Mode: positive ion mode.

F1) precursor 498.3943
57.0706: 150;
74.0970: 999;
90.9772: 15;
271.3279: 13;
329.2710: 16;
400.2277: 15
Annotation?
Tentative composition C32H52NO3+. Retention time: 6.4 min.
Peak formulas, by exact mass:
- m/z 57.0706 C4H9+
- m/z 74.0970 C4H12N+

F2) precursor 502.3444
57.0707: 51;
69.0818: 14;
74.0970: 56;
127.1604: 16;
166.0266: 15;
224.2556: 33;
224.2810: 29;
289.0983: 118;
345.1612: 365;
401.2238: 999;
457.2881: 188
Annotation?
Neutral losses: C2H7N to 457.2881. Fragments with one fitting formula: 74.0970 C4H12N+. Retention time: 6.4 min.

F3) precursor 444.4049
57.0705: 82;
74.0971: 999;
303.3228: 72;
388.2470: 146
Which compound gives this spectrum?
Ion formula C26H54NO4+; adduct and structure open. A better scan would help confirm this. Retention time: 6.5 min.
Peak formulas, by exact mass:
- m/z 57.0705 C4H9+
- m/z 74.0971 C4H12N+
Ranked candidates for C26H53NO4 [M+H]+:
- (1-hydroxy-3-octadecoxypropan-2-yl) N-butylcarbamate, CCCCCCCCCCCCCCCCCCOCC(CO)OC(=O)NCCCC: 0.12
- not listed: 0.88

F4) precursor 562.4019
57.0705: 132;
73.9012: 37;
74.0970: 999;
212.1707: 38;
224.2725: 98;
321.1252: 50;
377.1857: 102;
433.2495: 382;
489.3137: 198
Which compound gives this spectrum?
Fragments with one fitting formula: 74.0970 C4H12N+, 57.0705 C4H9+. Retention time: 6.3 min.

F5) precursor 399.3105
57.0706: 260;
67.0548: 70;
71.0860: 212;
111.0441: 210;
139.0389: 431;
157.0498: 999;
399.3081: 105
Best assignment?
C23H43O5+; most likely C23H42O5 as [M+H]+. No structure assigned. Retention time: 6.4 min.
Peak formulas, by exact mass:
- m/z 57.0706 C4H9+
- m/z 67.0548 C5H7+
- m/z 71.0860 C5H11+
- m/z 111.0441 C6H7O2+
- m/z 139.0389 C7H7O3+
- m/z 157.0498 C7H9O4+
- m/z 399.3081 C23H43O5+ (precursor)

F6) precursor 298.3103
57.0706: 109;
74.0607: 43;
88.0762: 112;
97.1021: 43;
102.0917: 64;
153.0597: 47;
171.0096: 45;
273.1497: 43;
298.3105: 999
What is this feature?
Tentatively nonadecanamide, CCCCCCCCCCCCCCCCCCC(N)=O or a related isomer (C19H39NO, [M+H]+). Retention time: 6.4 min.
Peak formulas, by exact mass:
- m/z 57.0706 C4H9+
- m/z 74.0607 C3H8NO+
- m/z 88.0762 C4H10NO+
- m/z 97.1021 C7H13+
- m/z 102.0917 C5H12NO+
- m/z 298.3105 C19H40NO+ (precursor)
Ranked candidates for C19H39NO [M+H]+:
- nonadecanamide, CCCCCCCCCCCCCCCCCCC(N)=O: 0.60
- not listed: 0.40

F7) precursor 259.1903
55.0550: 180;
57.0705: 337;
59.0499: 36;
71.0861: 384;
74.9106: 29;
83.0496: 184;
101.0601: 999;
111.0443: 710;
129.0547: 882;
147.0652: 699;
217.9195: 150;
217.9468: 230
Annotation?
Likely Mono(2-ethylhexyl) adipate, CCCCC(CC)COC(=O)CCCCC(=O)O or a close isomer (C14H26O4, [M+H]+). Class: Fatty Acyls. Retention time: 6.5 min.
Peak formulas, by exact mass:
- m/z 55.0550 C4H7+
- m/z 57.0705 C4H9+
- m/z 71.0861 C5H11+
- m/z 83.0496 C5H7O+
- m/z 101.0601 C5H9O2+
- m/z 111.0443 C6H7O2+
- m/z 129.0547 C6H9O3+
- m/z 147.0652 C6H11O4+
Ranked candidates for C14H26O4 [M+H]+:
- Mono(2-ethylhexyl) adipate, CCCCC(CC)COC(=O)CCCCC(=O)O: 0.28
- Diisobutyl adipate, CC(C)COC(=O)CCCCC(=O)OCC(C)C: 0.04
- not listed: 0.68

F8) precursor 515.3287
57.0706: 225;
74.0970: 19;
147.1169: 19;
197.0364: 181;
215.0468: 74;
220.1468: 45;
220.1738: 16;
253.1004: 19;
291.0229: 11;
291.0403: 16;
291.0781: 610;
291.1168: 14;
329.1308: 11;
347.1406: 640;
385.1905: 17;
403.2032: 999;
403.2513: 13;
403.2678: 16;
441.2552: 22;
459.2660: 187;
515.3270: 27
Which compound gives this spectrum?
C31H48O4P+; most likely C31H47O4P as [M+H]+. No structure assigned. Retention time: 6.4 min.
Peak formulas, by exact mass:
- m/z 57.0706 C4H9+
- m/z 197.0364 C9H10O3P+
- m/z 215.0468 C9H12O4P+
- m/z 291.0781 C15H16O4P+
- m/z 347.1406 C19H24O4P+
- m/z 403.2032 C23H32O4P+
- m/z 459.2660 C27H40O4P+
- m/z 515.3270 C31H48O4P+ (precursor)

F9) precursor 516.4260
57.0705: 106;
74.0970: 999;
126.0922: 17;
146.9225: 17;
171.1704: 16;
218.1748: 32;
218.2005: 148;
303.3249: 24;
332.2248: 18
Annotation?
Fragments with one fitting formula: 74.0970 C4H12N+. Ranked ion formulas (unconfirmed): C29H58NO6+ (39% of fragment height). Retention time: 6.4 min.

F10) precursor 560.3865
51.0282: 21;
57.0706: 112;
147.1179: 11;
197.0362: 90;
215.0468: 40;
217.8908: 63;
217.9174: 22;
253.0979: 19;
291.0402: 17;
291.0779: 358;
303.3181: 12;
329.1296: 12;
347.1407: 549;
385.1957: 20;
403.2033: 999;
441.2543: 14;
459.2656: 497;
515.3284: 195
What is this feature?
Ranked ion formulas (unconfirmed): C33H55NO4P+ (73% of fragment height). Retention time: 6.4 min.

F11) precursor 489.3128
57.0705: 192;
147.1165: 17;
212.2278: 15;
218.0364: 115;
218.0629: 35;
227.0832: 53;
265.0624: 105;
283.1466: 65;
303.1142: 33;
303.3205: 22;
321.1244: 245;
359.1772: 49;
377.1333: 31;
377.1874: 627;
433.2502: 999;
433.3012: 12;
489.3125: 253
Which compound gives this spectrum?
C29H46O4P+; most likely C29H45O4P as [M+H]+. No structure assigned. Retention time: 6.3 min.
Peak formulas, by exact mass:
- m/z 57.0705 C4H9+
- m/z 227.0832 C11H16O3P+
- m/z 265.0624 C13H14O4P+
- m/z 283.1466 C15H24O3P+
- m/z 359.1772 C21H28O3P+
- m/z 377.1874 C21H30O4P+
- m/z 433.2502 C25H38O4P+
- m/z 489.3125 C29H46O4P+ (precursor)
Ranked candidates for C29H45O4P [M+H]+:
- bis(2,4-ditert-butylphenyl) methyl phosphate, COP(=O)(Oc1ccc(C(C)(C)C)cc1C(C)(C)C)Oc1ccc(C(C)(C)C)cc1C(C)(C)C: 0.25
- COP(O)Oc1c(-c2cc(C(C)(C)C)cc(C(C)(C)C)c2O)cc(C(C)(C)C)cc1C(C)(C)C: 0.04
- not listed: 0.71

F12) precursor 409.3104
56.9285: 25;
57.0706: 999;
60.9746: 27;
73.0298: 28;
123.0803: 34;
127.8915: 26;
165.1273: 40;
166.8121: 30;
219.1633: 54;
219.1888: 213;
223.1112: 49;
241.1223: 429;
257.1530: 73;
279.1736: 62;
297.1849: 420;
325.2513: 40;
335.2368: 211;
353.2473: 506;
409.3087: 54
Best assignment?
C28H41O2+; most likely C28H40O2 as [M+H]+. No structure assigned. Retention time: 6.5 min.
Peak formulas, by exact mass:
- m/z 57.0706 C4H9+
- m/z 241.1223 C16H17O2+
- m/z 297.1849 C20H25O2+
- m/z 335.2368 C24H31O+
- m/z 409.3087 C28H41O2+ (precursor)
Ranked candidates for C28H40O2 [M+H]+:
- CC(C)(C)C1=CC(=C2C=C(C(C)(C)C)C(=O)C(C(C)(C)C)=C2)C=C(C(C)(C)C)C1=O: 0.34
- CC(C)(C)C1=CC(=C2C=C(C(C)(C)C)C=C(C(C)(C)C)C2=O)C(=O)C(C(C)(C)C)=C1: 0.10
- CCC(C)C1=CC(=C2C=C(C(C)CC)C(=O)C(C(C)CC)=C2)C=C(C(C)CC)C1=O: 0.06
- CC(C)(C)C1=CC(=O)C=C(C(C)(C)C)C1=C1C(C(C)(C)C)=CC(=O)C=C1C(C)(C)C: 0.03
- not listed: 0.47

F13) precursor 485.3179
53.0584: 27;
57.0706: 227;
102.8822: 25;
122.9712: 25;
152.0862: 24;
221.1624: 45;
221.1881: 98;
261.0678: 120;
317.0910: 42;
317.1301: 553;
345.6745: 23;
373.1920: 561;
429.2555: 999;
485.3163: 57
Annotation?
Tentative composition C30H46O3P+. Retention time: 6.5 min.
Peak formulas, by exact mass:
- m/z 57.0706 C4H9+
- m/z 261.0678 C14H14O3P+
- m/z 317.1301 C18H22O3P+
- m/z 429.2555 C26H38O3P+
- m/z 485.3163 C30H46O3P+ (precursor)

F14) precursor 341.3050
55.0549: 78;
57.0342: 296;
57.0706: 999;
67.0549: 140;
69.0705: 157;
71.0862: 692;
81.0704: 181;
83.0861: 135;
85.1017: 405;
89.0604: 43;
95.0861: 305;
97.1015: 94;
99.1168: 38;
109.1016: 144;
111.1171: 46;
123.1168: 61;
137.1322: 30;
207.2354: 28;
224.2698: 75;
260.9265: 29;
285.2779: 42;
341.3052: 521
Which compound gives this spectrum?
Probably MG 18:0, C21H42O4, as [M+H-H2O]+. Retention time: 6.3 min.
Peak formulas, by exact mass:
- m/z 55.0549 C4H7+
- m/z 57.0342 C3H5O+
- m/z 57.0706 C4H9+
- m/z 67.0549 C5H7+
- m/z 69.0705 C5H9+
- m/z 71.0862 C5H11+
- m/z 81.0704 C6H9+
- m/z 83.0861 C6H11+
- m/z 85.1017 C6H13+
- m/z 95.0861 C7H11+
- m/z 97.1015 C7H13+
- m/z 109.1016 C8H13+
- m/z 111.1171 C8H15+
- m/z 123.1168 C9H15+
- m/z 341.3052 C21H41O3+ (precursor)

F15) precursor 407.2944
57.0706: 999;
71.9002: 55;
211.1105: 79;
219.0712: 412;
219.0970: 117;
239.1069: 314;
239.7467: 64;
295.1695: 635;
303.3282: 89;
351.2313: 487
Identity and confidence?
Tentative composition C28H39O2+. Retention time: 6.5 min.
Peak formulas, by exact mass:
- m/z 57.0706 C4H9+
- m/z 239.1069 C16H15O2+
- m/z 295.1695 C20H23O2+
Ranked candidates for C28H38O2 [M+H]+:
- CC(C)(C)c1cc2c(c(-c3c(O)c(C(C)(C)C)cc4c3CCCC4)c1O)CCCC2: 0.26
- CC(C)=CC1=CC(=C2C=C(C(C)(C)C)C(=O)C(C(C)(C)C)=C2)C=C(C(C)(C)C)C1=O: 0.05
- CC(C)C1=CC(=C=C2C=C(C(C)(C)C)C(=O)C(C(C)(C)C)=C2)C=C(C(C)(C)C)C1=O (in silico): 0.03
- not listed: 0.66

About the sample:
The study covers: Botrytis cinerea, Bacillus subtilis
Mass spectrometer: Q Exactive HF
Run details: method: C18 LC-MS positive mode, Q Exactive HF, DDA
Dataset: Botrytis-Bacillus - Interaction
Tags: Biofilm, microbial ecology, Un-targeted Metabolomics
